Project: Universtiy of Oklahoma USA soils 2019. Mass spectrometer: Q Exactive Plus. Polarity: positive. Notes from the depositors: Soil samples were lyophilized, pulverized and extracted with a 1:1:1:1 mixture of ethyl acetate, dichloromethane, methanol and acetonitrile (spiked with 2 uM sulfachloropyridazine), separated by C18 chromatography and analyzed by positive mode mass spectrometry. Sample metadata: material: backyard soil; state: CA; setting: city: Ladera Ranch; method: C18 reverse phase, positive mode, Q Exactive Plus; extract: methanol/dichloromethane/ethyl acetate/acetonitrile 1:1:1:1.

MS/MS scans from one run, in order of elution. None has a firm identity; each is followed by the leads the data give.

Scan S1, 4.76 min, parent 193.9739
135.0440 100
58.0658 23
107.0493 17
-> No annotation.

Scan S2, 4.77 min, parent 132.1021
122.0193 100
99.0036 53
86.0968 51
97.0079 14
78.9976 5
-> The ion is C6H14NO2+. Much of the strong signal is not assigned to this ion.

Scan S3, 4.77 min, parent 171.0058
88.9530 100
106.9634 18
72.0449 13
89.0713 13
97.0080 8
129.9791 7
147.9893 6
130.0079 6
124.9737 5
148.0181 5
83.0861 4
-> Unassigned.

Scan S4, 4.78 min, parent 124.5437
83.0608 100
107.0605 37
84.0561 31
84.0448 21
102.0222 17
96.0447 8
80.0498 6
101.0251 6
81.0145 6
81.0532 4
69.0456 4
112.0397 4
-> Not annotated.

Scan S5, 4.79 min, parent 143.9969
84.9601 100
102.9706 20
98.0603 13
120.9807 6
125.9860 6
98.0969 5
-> Likely calcium adduct ion: CaC4H5N2Na+. Estimated probability 0.80.

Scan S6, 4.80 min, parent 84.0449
84.0448 100 C4H6NO+ (precursor)
56.0502 20 C3H6N+ (loss of CO)
-> Likely formula C4H5NO ([M+H]+, ion C4H6NO+). Estimated probability 0.80.

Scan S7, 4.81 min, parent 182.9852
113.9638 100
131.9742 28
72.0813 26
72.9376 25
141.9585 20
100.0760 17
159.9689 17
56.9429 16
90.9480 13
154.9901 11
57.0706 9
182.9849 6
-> Likely iron adduct ion: FeC5H7N2O2+. Estimated probability 0.82.

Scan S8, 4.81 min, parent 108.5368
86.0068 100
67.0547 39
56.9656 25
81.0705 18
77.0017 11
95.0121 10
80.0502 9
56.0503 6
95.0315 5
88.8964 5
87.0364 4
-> No annotation.

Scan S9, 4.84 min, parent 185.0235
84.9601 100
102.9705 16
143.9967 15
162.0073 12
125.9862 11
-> Likely calcium adduct ion: CaC5H9N2O3+. Estimated probability 0.93.

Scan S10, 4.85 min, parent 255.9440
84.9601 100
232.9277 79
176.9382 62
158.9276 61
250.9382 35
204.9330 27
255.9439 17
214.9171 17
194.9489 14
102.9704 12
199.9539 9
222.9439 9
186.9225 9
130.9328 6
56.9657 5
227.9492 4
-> Reads as inorganic or metal-containing ion. Estimated probability 0.80.

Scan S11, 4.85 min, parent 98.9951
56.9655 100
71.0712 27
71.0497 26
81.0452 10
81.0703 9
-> Reads as inorganic or metal-containing ion. A better scan would help confirm this. Estimated probability 0.78.

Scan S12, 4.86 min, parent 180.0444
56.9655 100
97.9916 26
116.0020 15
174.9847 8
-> Likely calcium adduct ion: CaC6H10N3O+. Estimated probability 0.59.

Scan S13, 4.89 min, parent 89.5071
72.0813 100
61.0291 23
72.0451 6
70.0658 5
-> No annotation.

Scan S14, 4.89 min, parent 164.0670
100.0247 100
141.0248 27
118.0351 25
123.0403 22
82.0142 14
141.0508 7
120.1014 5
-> Likely magnesium adduct ion: MgC6H10N3O+. Estimated probability 0.56.

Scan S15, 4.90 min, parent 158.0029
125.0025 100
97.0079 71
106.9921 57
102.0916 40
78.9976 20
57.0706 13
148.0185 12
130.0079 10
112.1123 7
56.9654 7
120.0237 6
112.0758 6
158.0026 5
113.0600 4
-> Neutral losses: CO to 130.0079.
